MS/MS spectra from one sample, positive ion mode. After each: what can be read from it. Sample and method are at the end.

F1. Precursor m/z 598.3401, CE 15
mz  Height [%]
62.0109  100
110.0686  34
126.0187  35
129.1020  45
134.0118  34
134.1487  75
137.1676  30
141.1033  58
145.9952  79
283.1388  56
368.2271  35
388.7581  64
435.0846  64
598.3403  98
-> By mass alone: 126.0187 C5H4NO3+. No confident formula. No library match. The spectrum may be mixed. It comes off at 361 s.

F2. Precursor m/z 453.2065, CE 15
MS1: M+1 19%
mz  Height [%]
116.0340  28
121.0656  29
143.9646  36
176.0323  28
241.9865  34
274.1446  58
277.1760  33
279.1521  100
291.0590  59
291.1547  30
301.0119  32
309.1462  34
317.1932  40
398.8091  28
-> Precursor loses C6H10O5 to 291.1547, C6H8O6 to 277.1760. By mass alone: 121.0656 C8H9O+, 116.0340 C4H6NO3+. No confident formula. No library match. It comes off at 288 s.

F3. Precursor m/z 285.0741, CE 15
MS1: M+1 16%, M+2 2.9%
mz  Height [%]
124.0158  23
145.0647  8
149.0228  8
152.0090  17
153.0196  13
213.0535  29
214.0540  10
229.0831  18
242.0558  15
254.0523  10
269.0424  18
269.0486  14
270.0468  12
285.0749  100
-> [M+H]+ of C16H12O5; probably biochanin A, COc1ccc(-c2coc3cc(O)cc(O)c3c2=O)cc1 or a near isomer. It comes off at 383 s.

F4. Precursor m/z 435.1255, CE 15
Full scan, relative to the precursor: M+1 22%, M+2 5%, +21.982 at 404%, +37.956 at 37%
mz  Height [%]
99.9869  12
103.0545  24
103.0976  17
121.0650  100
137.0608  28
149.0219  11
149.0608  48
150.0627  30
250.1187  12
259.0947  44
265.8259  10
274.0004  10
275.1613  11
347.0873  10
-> Tentative composition C21H23O10+. It comes off at 317 s.
Peak formulas, by exact mass: 259.0947 C15H15O4+ | 250.1187 C14H18O4+• | 149.0219 C8H5O3+ | 121.0650 C8H9O+ | 103.0545 C8H7+

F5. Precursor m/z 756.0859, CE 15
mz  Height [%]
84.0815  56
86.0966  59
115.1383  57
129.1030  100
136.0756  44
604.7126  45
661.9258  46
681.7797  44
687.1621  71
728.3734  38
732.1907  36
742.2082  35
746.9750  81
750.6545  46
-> By mass alone: 129.1030 C6H13N2O+, 86.0966 C5H12N+, 84.0815 C5H10N+. No confident formula. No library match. The spectrum may be mixed. It comes off at 358 s.

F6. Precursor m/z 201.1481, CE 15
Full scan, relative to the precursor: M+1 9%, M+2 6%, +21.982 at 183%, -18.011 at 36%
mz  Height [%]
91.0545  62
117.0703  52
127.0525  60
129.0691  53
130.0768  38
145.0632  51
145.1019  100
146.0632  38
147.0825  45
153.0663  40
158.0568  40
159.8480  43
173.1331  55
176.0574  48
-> Tentative composition C11H21O3+. Some main peaks are unassigned, so the spectrum may be mixed. It comes off at 295 s.

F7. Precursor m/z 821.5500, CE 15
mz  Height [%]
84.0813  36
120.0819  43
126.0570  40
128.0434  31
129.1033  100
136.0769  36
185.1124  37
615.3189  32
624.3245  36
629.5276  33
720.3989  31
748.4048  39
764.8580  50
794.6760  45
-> By mass alone: 129.1033 C6H13N2O+, 84.0813 C5H10N+. No confident formula. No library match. The spectrum may be mixed. It comes off at 377 s.

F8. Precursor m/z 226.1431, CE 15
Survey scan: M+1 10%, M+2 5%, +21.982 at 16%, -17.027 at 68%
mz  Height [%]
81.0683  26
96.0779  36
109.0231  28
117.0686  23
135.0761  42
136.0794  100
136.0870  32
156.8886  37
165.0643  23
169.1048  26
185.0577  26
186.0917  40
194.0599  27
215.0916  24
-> Tentative composition C12H20NO3+. Some main peaks are unassigned, so the spectrum may be mixed. It comes off at 321 s.

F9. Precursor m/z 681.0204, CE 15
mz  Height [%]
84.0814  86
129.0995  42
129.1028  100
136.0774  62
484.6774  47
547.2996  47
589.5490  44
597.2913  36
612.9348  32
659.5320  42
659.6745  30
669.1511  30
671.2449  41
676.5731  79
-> By mass alone: 129.1028 C6H13N2O+, 84.0814 C5H10N+. No confident formula. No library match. The spectrum may be mixed. It comes off at 333 s.

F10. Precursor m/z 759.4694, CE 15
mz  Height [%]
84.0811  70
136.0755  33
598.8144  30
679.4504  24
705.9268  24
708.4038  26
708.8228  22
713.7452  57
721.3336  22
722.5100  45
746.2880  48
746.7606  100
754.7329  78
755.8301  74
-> By mass alone: 84.0811 C5H10N+. No confident formula. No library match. The spectrum may be mixed. It comes off at 329 s.

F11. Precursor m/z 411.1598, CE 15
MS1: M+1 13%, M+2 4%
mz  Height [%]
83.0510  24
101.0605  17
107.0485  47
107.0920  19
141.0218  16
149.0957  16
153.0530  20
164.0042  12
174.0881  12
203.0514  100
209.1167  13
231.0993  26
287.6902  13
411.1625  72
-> Precursor loses C6H12O6 to 231.0993. By mass alone: 101.0605 C5H9O2+. No confident formula. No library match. It comes off at 328 s.

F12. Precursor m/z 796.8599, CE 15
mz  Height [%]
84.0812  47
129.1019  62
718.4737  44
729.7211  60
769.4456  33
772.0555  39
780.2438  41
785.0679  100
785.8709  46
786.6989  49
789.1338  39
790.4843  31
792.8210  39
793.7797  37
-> By mass alone: 84.0812 C5H10N+. No confident formula. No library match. The spectrum may be mixed. It comes off at 337 s.

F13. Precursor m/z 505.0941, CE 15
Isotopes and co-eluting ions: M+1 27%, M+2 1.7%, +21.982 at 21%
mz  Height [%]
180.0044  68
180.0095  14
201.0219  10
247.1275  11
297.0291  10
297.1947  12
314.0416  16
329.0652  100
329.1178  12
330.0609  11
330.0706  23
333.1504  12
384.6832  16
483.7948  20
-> Tentative composition C23H21O13+. It comes off at 308 s.
Peak formulas, by exact mass: 329.0652 C17H13O7+ | 314.0416 C16H10O7+•

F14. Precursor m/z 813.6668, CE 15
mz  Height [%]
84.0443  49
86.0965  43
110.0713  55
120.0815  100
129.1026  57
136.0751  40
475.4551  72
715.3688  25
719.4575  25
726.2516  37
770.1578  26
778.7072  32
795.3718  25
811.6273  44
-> By mass alone: 129.1026 C6H13N2O+, 120.0815 C8H10N+, 86.0965 C5H12N+, 84.0443 C4H6NO+. No confident formula. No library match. The spectrum may be mixed. It comes off at 371 s.

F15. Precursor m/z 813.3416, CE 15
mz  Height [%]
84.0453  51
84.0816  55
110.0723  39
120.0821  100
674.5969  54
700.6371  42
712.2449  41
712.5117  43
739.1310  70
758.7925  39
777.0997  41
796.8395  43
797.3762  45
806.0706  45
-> By mass alone: 84.0816 C5H10N+, 84.0453 C4H6NO+. No confident formula. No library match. The spectrum may be mixed. It comes off at 374 s.

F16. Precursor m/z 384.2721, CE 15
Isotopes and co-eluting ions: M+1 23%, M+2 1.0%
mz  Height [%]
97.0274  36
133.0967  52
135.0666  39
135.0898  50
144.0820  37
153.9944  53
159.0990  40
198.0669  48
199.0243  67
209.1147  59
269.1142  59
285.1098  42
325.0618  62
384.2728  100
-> Tentative composition C21H38NO5+. It comes off at 359 s.

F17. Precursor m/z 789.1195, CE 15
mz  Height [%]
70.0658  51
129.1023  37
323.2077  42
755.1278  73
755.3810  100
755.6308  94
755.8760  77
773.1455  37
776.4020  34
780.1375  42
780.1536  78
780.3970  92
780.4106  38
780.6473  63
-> By mass alone: 70.0658 C4H8N+. No confident formula. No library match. The spectrum may be mixed. It comes off at 348 s.

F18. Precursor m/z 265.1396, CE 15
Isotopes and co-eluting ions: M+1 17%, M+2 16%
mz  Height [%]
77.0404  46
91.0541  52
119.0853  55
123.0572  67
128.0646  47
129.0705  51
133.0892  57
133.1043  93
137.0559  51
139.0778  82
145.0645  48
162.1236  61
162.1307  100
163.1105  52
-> No confident formula. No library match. It comes off at 367 s.

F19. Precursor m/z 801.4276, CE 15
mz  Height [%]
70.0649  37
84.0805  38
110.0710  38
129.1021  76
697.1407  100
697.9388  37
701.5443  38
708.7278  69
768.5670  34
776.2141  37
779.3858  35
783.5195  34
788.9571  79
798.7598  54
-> By mass alone: 84.0805 C5H10N+, 70.0649 C4H8N+. No confident formula. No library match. The spectrum may be mixed. It comes off at 346 s.

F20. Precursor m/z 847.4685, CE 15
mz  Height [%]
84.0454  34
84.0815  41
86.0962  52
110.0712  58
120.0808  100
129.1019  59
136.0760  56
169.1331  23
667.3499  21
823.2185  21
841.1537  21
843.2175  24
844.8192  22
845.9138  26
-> By mass alone: 136.0760 C8H10NO+, 120.0808 C8H10N+, 86.0962 C5H12N+, 84.0815 C5H10N+, 84.0454 C4H6NO+. No confident formula. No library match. The spectrum may be mixed. It comes off at 367 s.

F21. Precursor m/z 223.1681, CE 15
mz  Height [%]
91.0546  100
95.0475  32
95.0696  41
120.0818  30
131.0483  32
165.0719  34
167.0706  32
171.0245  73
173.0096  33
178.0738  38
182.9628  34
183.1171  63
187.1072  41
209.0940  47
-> By mass alone: 91.0546 C7H7+. No confident formula. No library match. The spectrum may be mixed. It comes off at 381 s.

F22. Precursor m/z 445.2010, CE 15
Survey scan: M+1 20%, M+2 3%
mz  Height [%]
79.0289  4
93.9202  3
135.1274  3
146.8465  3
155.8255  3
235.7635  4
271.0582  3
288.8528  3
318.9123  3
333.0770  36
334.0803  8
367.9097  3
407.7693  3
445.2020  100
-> [M+Na]+ of C19H34O10; a weak lead is 1-Octen-3-yl primeveroside, C=CC(CCCCC)OC1OC(COC2OCC(O)C(O)C2O)C(O)C(O)C1O or something close to it. This scan alone may not settle the call. It comes off at 343 s.
Structure candidates for C19H34O10 [M+Na]+, most likely first: 1-Octen-3-yl primeveroside, C=CC(CCCCC)OC1OC(COC2OCC(O)C(O)C2O)C(O)C(O)C1O (30%) | other (70%)
Peak formulas, by exact mass: 445.2020 precursor | 333.0770 C11H18NaO10+

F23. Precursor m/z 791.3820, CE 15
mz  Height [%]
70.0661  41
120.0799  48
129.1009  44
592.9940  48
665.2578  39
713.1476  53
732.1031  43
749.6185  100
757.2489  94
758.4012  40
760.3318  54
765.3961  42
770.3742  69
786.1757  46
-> By mass alone: 70.0661 C4H8N+. No confident formula. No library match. The spectrum may be mixed. It comes off at 362 s.

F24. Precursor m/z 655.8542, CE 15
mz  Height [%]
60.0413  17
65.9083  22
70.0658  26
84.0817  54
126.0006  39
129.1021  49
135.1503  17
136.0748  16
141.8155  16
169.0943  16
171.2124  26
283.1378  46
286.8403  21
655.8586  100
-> By mass alone: 84.0817 C5H10N+, 70.0658 C4H8N+. No confident formula. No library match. The spectrum may be mixed. It comes off at 352 s.

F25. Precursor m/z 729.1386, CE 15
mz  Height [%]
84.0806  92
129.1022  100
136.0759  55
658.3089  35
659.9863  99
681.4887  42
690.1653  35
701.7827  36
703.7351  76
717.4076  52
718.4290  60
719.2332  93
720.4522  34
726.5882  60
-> By mass alone: 84.0806 C5H10N+. No confident formula. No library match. The spectrum may be mixed. It comes off at 335 s.

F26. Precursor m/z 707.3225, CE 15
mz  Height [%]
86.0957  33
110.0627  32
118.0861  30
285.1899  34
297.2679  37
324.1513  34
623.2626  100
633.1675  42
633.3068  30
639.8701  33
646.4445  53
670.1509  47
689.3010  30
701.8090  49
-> By mass alone: 118.0861 C5H12NO2+, 86.0957 C5H12N+. No confident formula. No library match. The spectrum may be mixed. It comes off at 302 s.

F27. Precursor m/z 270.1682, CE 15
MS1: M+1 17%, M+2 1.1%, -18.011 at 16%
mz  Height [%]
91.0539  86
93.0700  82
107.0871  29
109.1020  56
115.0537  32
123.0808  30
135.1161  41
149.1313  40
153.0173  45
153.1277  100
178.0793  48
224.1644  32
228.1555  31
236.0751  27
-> Tentative composition C14H24NO4+. Some main peaks are unassigned, so the spectrum may be mixed. It comes off at 380 s.

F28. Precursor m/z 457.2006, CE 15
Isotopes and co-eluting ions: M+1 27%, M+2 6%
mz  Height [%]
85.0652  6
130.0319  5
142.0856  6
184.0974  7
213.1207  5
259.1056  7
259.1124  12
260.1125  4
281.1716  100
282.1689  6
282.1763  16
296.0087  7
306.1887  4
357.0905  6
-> Precursor loses C6H8O6 to 281.1716. By mass alone: 85.0652 C5H9O+. No confident formula. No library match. It comes off at 279 s.

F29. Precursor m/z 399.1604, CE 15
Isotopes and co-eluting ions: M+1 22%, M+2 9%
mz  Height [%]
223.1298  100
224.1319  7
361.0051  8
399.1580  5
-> Tentative composition C17H28NaO9+. It comes off at 291 s.
Peak formulas, by exact mass: 399.1580 precursor | 223.1298 C11H20NaO3+

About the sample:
Acquired on: Waters SYNAPT G2-S
